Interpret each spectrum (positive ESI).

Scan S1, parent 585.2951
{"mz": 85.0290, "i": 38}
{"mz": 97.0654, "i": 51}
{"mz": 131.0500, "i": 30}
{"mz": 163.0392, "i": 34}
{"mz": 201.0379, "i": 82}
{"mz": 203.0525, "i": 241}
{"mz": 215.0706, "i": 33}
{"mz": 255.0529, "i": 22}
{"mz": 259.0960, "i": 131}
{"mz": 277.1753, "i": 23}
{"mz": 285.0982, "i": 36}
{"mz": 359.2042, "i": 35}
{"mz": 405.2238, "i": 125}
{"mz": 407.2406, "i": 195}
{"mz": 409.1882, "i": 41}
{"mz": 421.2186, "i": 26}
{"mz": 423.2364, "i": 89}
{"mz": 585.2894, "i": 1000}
Small ions: 97.0654 C6H9O+, 85.0290 C4H5O2+. Elutes at 213 s.

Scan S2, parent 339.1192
{"mz": 85.0290, "i": 41} <C4H5O2+>
{"mz": 87.0446, "i": 26}
{"mz": 124.1293, "i": 11}
{"mz": 127.0389, "i": 11}
{"mz": 131.0699, "i": 29}
{"mz": 141.0181, "i": 33}
{"mz": 145.0760, "i": 265} <C9H9N2+>
{"mz": 163.0864, "i": 1000} <C9H11N2O+>
{"mz": 198.8105, "i": 14}
{"mz": 214.2133, "i": 13}
{"mz": 234.9564, "i": 14}
{"mz": 252.9669, "i": 13}
{"mz": 253.0013, "i": 14}
{"mz": 339.1182, "i": 579} <C15H19N2O7+ precursor>
Tentative composition C15H19N2O7+. This scan alone may not settle the call. (p = 0.88). Elutes at 52 s.

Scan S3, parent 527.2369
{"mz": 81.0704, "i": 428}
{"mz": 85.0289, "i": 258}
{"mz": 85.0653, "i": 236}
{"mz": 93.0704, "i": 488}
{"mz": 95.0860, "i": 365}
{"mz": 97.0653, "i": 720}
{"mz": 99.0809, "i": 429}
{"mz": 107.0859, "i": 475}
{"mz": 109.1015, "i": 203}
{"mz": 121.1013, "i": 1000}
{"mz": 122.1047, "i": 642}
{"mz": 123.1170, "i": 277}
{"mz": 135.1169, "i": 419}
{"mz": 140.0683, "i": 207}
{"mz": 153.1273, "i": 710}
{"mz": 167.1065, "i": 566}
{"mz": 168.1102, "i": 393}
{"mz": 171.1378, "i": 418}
Small ions: 171.1378 C10H19O2+, 153.1273 C10H17O+, 135.1169 C10H15+, 123.1170 C9H15+, 121.1013 C9H13+, 109.1015 C8H13+, 107.0859 C8H11+, 99.0809 C6H11O+, 97.0653 C6H9O+, 95.0860 C7H11+, 93.0704 C7H9+, 85.0653 C5H9O+, 85.0289 C4H5O2+, 81.0704 C6H9+. Elutes at 180 s.

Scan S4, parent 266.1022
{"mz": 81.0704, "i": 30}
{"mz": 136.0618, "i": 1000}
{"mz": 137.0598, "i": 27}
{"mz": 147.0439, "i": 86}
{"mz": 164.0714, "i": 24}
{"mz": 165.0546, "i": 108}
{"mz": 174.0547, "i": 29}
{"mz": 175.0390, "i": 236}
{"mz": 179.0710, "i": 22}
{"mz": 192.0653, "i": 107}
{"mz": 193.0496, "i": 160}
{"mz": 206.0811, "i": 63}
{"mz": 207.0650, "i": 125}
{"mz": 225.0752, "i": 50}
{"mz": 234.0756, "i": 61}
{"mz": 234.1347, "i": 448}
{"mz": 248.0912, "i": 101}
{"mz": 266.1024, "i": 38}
Ion formula C13H16NO5+; adduct and structure open. This ion alone may not settle the call. Elutes at 161 s.

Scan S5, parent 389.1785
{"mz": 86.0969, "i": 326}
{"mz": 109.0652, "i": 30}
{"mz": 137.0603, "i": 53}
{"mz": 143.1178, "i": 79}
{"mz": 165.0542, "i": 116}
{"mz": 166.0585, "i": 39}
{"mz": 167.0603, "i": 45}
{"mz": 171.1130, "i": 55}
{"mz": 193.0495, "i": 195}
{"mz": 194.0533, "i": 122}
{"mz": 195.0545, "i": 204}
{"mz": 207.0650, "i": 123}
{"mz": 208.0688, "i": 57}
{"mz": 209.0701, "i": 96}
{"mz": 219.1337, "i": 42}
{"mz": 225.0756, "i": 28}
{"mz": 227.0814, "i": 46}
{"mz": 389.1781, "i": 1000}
Small ions: 171.1130 C8H15N2O2+, 143.1178 C7H15N2O+, 137.0603 C8H9O2+, 109.0652 C7H9O+, 86.0969 C5H12N+. Often a marker: 86.0969 (leucine or isoleucine immonium); isomers are possible. Elutes at 159 s.

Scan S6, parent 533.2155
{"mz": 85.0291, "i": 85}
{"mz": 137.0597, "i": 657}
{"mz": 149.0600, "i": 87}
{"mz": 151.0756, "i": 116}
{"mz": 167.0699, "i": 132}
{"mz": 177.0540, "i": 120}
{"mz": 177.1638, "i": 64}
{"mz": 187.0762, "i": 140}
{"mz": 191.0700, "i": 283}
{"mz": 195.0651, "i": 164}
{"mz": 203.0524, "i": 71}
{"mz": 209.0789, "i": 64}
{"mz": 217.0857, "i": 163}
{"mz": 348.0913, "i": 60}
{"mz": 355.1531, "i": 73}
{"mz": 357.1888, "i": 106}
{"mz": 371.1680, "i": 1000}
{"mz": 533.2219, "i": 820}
Small ions: 151.0756 C9H11O2+, 85.0291 C4H5O2+. Elutes at 188 s.

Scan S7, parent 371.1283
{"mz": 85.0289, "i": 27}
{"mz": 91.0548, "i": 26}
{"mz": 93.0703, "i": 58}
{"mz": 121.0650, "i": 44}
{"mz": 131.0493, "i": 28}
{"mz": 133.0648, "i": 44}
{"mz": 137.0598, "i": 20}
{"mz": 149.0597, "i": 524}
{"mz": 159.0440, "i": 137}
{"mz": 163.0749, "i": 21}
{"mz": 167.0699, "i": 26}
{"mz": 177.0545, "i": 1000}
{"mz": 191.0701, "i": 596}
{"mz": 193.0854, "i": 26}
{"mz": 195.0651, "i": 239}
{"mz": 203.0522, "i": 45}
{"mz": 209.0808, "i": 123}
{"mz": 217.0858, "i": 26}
Formula candidates: C24H19O4+, score 0.51; C21H20FO5+, score 0.25. Under C24H19O4+: fragment formulas: 195.0651 C10H11O4+, 191.0701 C11H11O3+, 177.0545 C10H9O3+, 159.0440 C10H7O2+, 149.0597 C9H9O2+, 133.0648 C9H9O+, 121.0650 C8H9O+, 93.0703 C7H9+. Elutes at 186 s.

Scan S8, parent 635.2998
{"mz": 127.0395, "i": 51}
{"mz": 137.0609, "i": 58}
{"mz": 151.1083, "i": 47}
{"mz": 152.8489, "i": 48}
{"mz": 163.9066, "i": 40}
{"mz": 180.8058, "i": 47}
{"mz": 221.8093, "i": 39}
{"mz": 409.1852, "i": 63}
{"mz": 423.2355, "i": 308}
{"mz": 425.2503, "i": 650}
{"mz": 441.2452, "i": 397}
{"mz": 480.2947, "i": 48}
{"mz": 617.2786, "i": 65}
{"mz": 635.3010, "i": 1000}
Small ions: 151.1083 C5H15N2O3+, 127.0395 C6H7O3+. Elutes at 204 s.

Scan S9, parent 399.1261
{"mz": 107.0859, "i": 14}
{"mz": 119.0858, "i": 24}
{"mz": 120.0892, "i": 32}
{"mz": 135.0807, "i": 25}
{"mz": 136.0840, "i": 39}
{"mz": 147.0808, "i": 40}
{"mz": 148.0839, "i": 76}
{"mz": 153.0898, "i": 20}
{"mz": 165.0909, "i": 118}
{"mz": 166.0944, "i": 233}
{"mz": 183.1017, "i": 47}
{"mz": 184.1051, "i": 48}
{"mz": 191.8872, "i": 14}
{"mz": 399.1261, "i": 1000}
Tentative composition C16H24NaO10+. This ion alone may not settle the call. Elutes at 55 s.

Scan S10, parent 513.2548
{"mz": 81.0705, "i": 112} <C6H9+>
{"mz": 83.0861, "i": 1000} <C6H11+>
{"mz": 85.0290, "i": 799} <C4H5O2+>
{"mz": 91.0395, "i": 50} <C3H7O3+>
{"mz": 93.0703, "i": 30}
{"mz": 95.0132, "i": 55} <C5H3O2+>
{"mz": 97.0289, "i": 248} <C5H5O2+>
{"mz": 97.1017, "i": 196} <C7H13+>
{"mz": 109.0288, "i": 47} <C6H5O2+>
{"mz": 121.1010, "i": 28}
{"mz": 127.0389, "i": 371} <C6H7O3+>
{"mz": 141.0181, "i": 791} <C6H5O4+>
{"mz": 145.0494, "i": 543} <C6H9O4+>
{"mz": 157.1586, "i": 543} <C10H21O+>
{"mz": 159.0284, "i": 118} <C6H7O5+>
{"mz": 163.0604, "i": 119} <C6H11O5+>
{"mz": 175.1690, "i": 250} <C10H23O2+>
{"mz": 229.1238, "i": 34}
Tentative composition C22H41O13+. (p = 0.77). Elutes at 200 s.

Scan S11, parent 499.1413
{"mz": 81.0705, "i": 101} <C6H9+>
{"mz": 83.0861, "i": 1000} <C6H11+>
{"mz": 85.0290, "i": 301} <C4H5O2+>
{"mz": 97.0289, "i": 94} <C5H5O2+>
{"mz": 97.1018, "i": 249} <C7H13+>
{"mz": 127.0393, "i": 92} <C6H7O3+>
{"mz": 145.0495, "i": 126} <C6H9O4+>
{"mz": 157.1587, "i": 590} <C10H21O+>
{"mz": 175.1691, "i": 267} <C10H23O2+>
{"mz": 177.0548, "i": 85} <C10H9O3+>
{"mz": 233.0775, "i": 134}
{"mz": 251.0885, "i": 89} <C11H16NaO5+>
{"mz": 256.1154, "i": 80}
{"mz": 413.1414, "i": 93} <C17H26NaO10+ loss of C3H2O3>
{"mz": 455.1504, "i": 178}
{"mz": 455.2210, "i": 182}
{"mz": 463.1689, "i": 102}
{"mz": 499.1408, "i": 619} <C20H28NaO13+ precursor>
C20H28NaO13+; most likely C20H28O13 as [M+Na]+. No structure assigned. This scan alone may not settle the call. (p = 0.74). Elutes at 196 s.

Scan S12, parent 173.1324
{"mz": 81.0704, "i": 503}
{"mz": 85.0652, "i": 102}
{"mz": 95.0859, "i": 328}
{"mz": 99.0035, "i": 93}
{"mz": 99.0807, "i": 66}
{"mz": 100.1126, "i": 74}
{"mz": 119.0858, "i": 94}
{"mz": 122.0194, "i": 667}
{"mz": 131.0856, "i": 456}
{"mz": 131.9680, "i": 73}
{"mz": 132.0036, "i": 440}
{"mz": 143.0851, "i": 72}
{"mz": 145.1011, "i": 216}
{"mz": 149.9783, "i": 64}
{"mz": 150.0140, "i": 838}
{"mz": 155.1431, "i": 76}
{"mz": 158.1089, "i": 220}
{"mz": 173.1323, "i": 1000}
Ion formula C13H17+; adduct and structure open. This scan alone may not settle the call. Elutes at 184 s.

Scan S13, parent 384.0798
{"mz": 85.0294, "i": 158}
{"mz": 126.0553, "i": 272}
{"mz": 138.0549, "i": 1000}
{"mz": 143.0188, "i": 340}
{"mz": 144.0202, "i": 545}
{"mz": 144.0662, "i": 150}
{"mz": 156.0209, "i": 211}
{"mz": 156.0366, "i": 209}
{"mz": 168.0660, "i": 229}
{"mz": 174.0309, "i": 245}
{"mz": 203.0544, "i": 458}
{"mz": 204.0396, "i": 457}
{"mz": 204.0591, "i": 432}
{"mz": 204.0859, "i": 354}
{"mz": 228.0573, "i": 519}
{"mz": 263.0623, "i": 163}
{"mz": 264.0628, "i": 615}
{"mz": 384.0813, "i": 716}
Small ions: 168.0660 C8H10NO3+, 144.0662 C6H10NO3+, 138.0549 C7H8NO2+, 126.0553 C6H8NO2+. Elutes at 36 s.

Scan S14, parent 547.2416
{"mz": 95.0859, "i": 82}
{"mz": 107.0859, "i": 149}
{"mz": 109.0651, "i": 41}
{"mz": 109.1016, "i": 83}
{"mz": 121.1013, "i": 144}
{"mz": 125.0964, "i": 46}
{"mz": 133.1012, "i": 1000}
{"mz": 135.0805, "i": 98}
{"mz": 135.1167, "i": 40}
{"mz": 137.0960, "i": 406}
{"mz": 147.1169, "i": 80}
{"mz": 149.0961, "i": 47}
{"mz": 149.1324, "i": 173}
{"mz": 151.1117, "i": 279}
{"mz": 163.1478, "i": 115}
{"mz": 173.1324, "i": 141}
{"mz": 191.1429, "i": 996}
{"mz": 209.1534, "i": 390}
Small ions: 173.1324 C13H17+, 163.1478 C12H19+, 151.1117 C10H15O+, 149.1324 C11H17+, 147.1169 C11H15+, 137.0960 C9H13O+, 135.0805 C9H11O+, 133.1012 C10H13+, 121.1013 C9H13+, 109.1016 C8H13+, 107.0859 C8H11+, 95.0859 C7H11+. Formula candidates: C24H40N2O10P+, score 0.13. Elutes at 211 s.

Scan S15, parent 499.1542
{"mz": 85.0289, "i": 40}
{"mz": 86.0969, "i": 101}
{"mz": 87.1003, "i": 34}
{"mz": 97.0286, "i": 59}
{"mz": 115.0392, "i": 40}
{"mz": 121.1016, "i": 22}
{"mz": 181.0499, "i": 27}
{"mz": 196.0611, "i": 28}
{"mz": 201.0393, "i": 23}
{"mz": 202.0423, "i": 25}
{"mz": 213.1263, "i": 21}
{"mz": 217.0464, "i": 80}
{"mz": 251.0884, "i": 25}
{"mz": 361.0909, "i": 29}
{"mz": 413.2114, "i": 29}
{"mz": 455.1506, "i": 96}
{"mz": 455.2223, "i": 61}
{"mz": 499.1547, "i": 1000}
Small ions: 121.1016 C9H13+, 115.0392 C5H7O3+, 97.0286 C5H5O2+, 86.0969 C5H12N+, 85.0289 C4H5O2+. Often a marker: 86.0969 (leucine or isoleucine immonium); isomers are possible. Elutes at 205 s.

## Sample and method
Organism: Stachytarpheta cayennensis
Acquired on: Q Exactive
Sample metadata: latitude and longitude as deposited: 21.64 N, 158.05 W; material: plant; method: C18 reverse phase, positive mode, Q Exactive; extract: methanol-water (4:1)
Study: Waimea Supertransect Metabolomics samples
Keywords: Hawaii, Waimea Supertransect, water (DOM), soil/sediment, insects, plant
